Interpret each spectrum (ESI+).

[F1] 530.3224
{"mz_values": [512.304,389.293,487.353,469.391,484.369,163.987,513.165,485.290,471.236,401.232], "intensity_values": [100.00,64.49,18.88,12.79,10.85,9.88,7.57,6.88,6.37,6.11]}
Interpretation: Ion formula C27H49NO7P+; adduct and structure open. A better scan would help confirm this. It comes off at 1213 s.

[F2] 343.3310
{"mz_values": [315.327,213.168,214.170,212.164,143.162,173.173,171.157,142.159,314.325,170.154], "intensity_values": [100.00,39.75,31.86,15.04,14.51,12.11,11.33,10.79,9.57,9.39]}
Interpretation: Ion formula probably C20H43N2O2+. A better scan would help confirm this. It comes off at 1005 s.

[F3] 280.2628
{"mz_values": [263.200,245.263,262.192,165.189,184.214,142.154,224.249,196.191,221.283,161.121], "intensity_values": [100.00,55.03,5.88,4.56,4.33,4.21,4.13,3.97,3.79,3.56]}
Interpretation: Ion formula C18H34NO+; adduct and structure open. A better scan would help confirm this. Much of the strong signal is not assigned to this ion. It comes off at 1051 s.

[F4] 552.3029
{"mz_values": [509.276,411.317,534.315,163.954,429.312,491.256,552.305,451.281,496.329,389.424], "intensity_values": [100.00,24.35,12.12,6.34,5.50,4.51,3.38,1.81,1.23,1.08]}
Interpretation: Ion formula C27H48NNaO7P+; adduct and structure open. A better scan would help confirm this. Much of the strong signal is not assigned to this ion. It comes off at 1159 s.

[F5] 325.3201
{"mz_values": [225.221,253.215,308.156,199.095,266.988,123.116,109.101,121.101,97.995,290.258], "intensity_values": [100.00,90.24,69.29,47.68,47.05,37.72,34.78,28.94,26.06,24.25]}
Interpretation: Ion formula probably C20H41N2O+. A better scan would help confirm this. It comes off at 1165 s.

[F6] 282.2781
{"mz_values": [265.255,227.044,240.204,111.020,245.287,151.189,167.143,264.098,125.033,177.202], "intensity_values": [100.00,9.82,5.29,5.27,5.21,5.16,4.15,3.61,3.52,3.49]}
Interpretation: Ion formula probably C18H36NO+. It comes off at 950 s.

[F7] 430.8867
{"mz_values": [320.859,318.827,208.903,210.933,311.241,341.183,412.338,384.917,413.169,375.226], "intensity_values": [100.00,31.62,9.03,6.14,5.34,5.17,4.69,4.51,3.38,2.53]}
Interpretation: Reads as inorganic or metal-containing ion. A better scan would help confirm this. Estimated probability 0.78. It comes off at 1034 s.

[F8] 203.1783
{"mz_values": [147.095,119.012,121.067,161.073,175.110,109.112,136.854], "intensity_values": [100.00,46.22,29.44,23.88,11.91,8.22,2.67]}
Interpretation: Ion formula C15H23+; adduct and structure open. A better scan would help confirm this. Much of the strong signal is not assigned to this ion. It comes off at 1269 s.

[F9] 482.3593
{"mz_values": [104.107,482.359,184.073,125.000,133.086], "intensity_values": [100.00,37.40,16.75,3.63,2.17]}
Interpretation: Probably LPC O-16:0, C24H52NO6P, as [M+H]+. Estimated probability 0.84. It comes off at 1229 s.
Annotated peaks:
- 482.359 = C24H53NO6P+ precursor
- 184.073 = C5H15NO4P+
- 104.107 = C5H14NO+

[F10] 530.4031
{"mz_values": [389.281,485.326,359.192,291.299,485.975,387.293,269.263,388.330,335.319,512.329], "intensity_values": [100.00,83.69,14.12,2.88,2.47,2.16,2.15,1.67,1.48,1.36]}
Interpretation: Ion formula probably C29H56NO7+. A better scan would help confirm this. It comes off at 992 s.

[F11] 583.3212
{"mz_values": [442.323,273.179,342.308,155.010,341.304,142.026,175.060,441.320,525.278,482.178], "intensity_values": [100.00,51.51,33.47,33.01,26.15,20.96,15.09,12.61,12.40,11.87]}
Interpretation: Ion C27H52O11P+, likely [M+H]+ of C27H51O11P; structure open. It comes off at 1193 s.

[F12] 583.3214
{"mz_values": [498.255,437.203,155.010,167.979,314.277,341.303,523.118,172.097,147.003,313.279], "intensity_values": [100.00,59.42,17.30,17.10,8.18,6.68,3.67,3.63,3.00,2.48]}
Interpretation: Ion formula probably C27H52O11P+. A better scan would help confirm this. It comes off at 1132 s.

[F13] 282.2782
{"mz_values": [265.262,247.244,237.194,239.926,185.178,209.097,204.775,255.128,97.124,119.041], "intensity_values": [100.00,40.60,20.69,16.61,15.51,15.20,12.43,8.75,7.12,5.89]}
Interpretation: Ion formula C18H36NO+; adduct and structure open. A better scan would help confirm this. It comes off at 1139 s.

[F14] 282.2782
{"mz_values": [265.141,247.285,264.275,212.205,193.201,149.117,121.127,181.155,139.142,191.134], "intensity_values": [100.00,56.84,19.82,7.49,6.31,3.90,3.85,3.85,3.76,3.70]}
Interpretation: Ion formula probably C18H36NO+. Much of the strong signal is not assigned to this ion. It comes off at 1203 s.

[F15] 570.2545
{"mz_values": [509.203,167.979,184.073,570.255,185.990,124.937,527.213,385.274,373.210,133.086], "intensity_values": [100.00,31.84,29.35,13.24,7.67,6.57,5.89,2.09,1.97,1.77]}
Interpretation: Candidate ion formulas, none certain: C28H46NO5P2S+ (100% of fragment height). It comes off at 958 s.

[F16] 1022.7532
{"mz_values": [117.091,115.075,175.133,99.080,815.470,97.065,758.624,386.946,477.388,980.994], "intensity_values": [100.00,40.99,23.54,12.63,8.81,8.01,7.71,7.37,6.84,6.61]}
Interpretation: Tentatively CC(O)COC(C)COC(C)COC(C)COC(C)COC(C)COC(C)COC(C)COC(C)COC(C)COC(C)COC(C)COC(C)COC(C)COC(C)COC(C)COC(C)CO (C51H104O18, [M+NH4]+). Estimated probability 0.55. It comes off at 976 s.
Annotated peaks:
- 175.133 = C9H19O3+
- 117.091 = C6H13O2+
- 115.075 = C6H11O2+
- 99.080 = C6H11O+
- 97.065 = C6H9O+
Chance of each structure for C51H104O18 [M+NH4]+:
- CC(O)COC(C)COC(C)COC(C)COC(C)COC(C)COC(C)COC(C)COC(C)COC(C)COC(C)COC(C)COC(C)COC(C)COC(C)COC(C)COC(C)CO, p=55%
- something else, p=45%

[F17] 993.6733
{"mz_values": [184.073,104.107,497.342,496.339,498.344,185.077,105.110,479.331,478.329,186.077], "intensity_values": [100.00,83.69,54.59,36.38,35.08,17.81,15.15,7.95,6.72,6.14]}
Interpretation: Ion formula probably C48H101N2O14P2+. The selected precursor is its M+2 isotope peak. Estimated probability 0.67. It comes off at 1094 s.

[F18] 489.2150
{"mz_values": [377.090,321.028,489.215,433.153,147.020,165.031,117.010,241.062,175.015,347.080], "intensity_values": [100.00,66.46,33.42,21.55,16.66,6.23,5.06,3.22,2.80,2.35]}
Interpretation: Neutral losses: C4H8 to 433.153. Candidate ion formulas, none certain: C23H39O7P2+ (100% of fragment height). It comes off at 1210 s.

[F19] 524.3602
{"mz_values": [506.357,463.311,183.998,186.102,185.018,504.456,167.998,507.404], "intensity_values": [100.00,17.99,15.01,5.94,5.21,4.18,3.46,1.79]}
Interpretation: Ion formula probably C26H53NO7P+. The selected precursor is its M+2 isotope peak. It comes off at 1143 s.

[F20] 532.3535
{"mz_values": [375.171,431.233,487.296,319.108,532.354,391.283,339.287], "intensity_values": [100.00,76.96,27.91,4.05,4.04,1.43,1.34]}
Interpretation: Neutral losses: C2H7N to 487.296. Candidate ion formulas, none certain: C31H51NO4P+ (100% of fragment height). If right, neutral C31H50NO4P, [M+H]+. Under C31H51NO4P+: main product ions: 487.296 C29H44O4P+, 431.233 C25H36O4P+, 375.171 C21H28O4P+, 319.108 C17H20O4P+. It comes off at 1120 s.

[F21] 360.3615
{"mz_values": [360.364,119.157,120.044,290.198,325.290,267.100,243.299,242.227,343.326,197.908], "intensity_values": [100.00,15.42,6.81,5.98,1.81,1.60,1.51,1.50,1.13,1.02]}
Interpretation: Ion formula C25H46N+; adduct and structure open. A better scan would help confirm this. It comes off at 1145 s.

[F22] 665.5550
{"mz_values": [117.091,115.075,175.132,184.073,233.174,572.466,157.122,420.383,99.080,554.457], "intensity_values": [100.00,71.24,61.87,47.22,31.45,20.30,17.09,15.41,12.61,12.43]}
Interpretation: Fragments with one fitting formula: 117.091 C6H13O2+, 115.075 C6H11O2+, 99.080 C6H11O+. It comes off at 1233 s.

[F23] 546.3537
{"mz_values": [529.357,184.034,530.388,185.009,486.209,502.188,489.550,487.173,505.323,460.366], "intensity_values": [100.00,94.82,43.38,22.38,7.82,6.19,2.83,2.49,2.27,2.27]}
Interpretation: Ion formula C28H53NO7P+; adduct and structure open. A better scan would help confirm this. Much of the strong signal is not assigned to this ion. It comes off at 999 s.

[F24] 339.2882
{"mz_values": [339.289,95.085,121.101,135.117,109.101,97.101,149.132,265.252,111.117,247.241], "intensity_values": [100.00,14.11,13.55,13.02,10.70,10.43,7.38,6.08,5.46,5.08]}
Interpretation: Ion C21H39O3+, likely [M+H-H2O]+ of C21H40O4; structure open. Estimated probability 0.84. It comes off at 1141 s.
Annotated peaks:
- 339.289 = C21H39O3+ precursor
- 265.252 = C18H33O+ loss of C3H6O2
- 247.241 = C18H31+ loss of C3H8O3
- 149.132 = C11H17+
- 135.117 = C10H15+
- 121.101 = C9H13+
- 111.117 = C8H15+
- 109.101 = C8H13+
- 97.101 = C7H13+
- 95.085 = C7H11+

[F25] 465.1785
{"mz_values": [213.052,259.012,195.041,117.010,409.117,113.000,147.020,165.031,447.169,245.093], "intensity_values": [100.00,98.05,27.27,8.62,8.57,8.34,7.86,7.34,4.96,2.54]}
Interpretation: Candidate ion formulas, none certain: C20H35O8P2+ (100% of fragment height). If right, neutral C20H34O8P2, [M+H]+. Under C20H35O8P2+: peaks explained: 447.169 C20H33O7P2+, 409.117 C16H27O8P2+, 259.012 C6H13O7P2+, 195.041 C6H12O5P+, 165.031 C5H10O4P+, 147.020 C5H8O3P+, 113.000 CH6O4P+. It comes off at 1195 s.

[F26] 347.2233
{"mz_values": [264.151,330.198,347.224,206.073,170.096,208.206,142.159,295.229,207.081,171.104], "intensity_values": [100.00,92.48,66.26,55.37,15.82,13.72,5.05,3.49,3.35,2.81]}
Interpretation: Ion formula probably C21H32ClN2+. Estimated probability 0.66. It comes off at 1164 s.
Annotated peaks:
- 347.224 = C21H32ClN2+ precursor
- 330.198 = C21H29ClN+ loss of NH3
- 264.151 = C16H23ClN+ loss of C5H9N
- 208.206 = C14H26N+
- 206.073 = C12H13ClN+
- 170.096 = C12H12N+
- 142.159 = C9H20N+

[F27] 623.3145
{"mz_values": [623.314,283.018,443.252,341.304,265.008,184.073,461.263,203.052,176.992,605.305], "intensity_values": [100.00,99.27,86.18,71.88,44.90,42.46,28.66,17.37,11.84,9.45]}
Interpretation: Neutral losses: C6H10O5 to 461.263, C6H12O6 to 443.252. Candidate ion formulas, none certain: C27H53NaO12P+ (92% of fragment height). If right, neutral C27H53O12P, [M+Na]+. Under C27H53NaO12P+: fragment formulas: 605.305 C27H51NaO11P+, 461.263 C21H43NaO7P+, 443.252 C21H41NaO6P+, 341.304 C21H41O3+, 283.018 C6H13NaO9P+, 265.008 C6H11NaO8P+, 203.052 C6H12NaO6+, 176.992 C3H7NaO5P+. It comes off at 1179 s.

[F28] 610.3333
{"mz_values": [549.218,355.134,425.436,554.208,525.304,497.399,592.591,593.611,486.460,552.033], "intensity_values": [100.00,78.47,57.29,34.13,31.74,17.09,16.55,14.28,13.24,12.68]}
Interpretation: Reads as siloxane background ion. A better scan would help confirm this. Estimated probability 0.93. It comes off at 1193 s.

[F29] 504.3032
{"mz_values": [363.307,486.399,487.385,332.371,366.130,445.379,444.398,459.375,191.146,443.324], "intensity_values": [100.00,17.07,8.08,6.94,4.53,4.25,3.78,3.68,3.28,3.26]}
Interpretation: Ion formula probably C23H48NNaO7P+. A better scan would help confirm this. It comes off at 1042 s.

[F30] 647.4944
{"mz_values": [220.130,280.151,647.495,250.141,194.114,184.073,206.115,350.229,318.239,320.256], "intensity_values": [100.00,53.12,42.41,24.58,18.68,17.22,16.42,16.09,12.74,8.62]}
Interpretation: Ion C36H68N2NaO6+, likely [M+Na]+ of C36H68N2O6; structure open. Estimated probability 0.76. It comes off at 1119 s.
Annotated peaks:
- 647.495 = C36H68N2NaO6+ precursor
- 350.229 = C18H33NNaO4+
- 320.256 = C18H35NNaO2+
- 318.239 = C18H33NNaO2+
- 280.151 = C13H23NNaO4+
- 250.141 = C12H21NNaO3+
- 220.130 = C11H19NNaO2+
- 206.115 = C10H17NNaO2+
- 194.114 = C9H17NNaO2+

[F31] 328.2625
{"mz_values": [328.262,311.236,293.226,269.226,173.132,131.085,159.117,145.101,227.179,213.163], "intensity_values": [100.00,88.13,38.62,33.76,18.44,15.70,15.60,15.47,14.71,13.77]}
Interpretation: Ion formula probably C22H34NO+. Estimated probability 0.80. It comes off at 1223 s.
Annotated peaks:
- 328.262 = C22H34NO+ precursor
- 311.236 = C22H31O+ loss of NH3
- 293.226 = C22H29+ loss of H2O + NH3
- 269.226 = C20H29+ loss of C2H5NO
- 227.179 = C17H23+
- 213.163 = C16H21+
- 173.132 = C13H17+
- 159.117 = C12H15+
- 145.101 = C11H13+
- 131.085 = C10H11+

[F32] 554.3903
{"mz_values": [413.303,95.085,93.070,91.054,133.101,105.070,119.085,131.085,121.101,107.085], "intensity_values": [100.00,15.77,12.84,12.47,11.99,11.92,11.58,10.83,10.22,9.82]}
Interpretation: Fragments with one fitting formula: 133.101 C10H13+, 131.085 C10H11+, 121.101 C9H13+, 119.085 C9H11+, 107.085 C8H11+, 105.070 C8H9+, 95.085 C7H11+, 93.070 C7H9+, 91.054 C7H7+. It comes off at 1084 s.

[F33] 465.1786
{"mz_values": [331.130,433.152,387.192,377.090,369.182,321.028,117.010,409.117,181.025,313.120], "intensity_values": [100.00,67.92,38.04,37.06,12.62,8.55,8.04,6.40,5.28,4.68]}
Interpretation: Neutral losses: CH4O to 433.152. Candidate ion formulas, none certain: C20H35O8P2+ (100% of fragment height). If right, neutral C20H34O8P2, [M+H]+. Under C20H35O8P2+: main product ions: 433.152 C19H31O7P2+, 409.117 C16H27O8P2+, 377.090 C15H23O7P2+, 369.182 C19H30O5P+, 321.028 C11H15O7P2+, 313.120 C15H22O5P+, 181.025 C5H10O5P+. It comes off at 971 s.

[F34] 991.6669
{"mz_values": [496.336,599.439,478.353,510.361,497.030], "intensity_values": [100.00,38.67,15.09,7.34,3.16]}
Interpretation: Ion formula C48H101N2O14P2+; adduct and structure open. A better scan would help confirm this. Estimated probability 0.97. It comes off at 1091 s.
Annotated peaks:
- 599.439 = C29H64N2O8P+
- 478.353 = C28H48NO5+

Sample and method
Sample origin: Mus musculus
MS platform: LTQ Orbitrap Velos
Preparation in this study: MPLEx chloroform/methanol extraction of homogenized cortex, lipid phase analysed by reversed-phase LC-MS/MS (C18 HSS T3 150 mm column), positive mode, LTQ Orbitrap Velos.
Time: 2 days
Extract: MPLEx chloroform/methanol, lipid phase
Method: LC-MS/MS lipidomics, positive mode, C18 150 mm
Treatment: wild-type West Nile virus
Material: brain cortex
Strain: C57BL/6J
Data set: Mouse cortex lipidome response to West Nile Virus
Keywords: omics, lipidomics, WNV
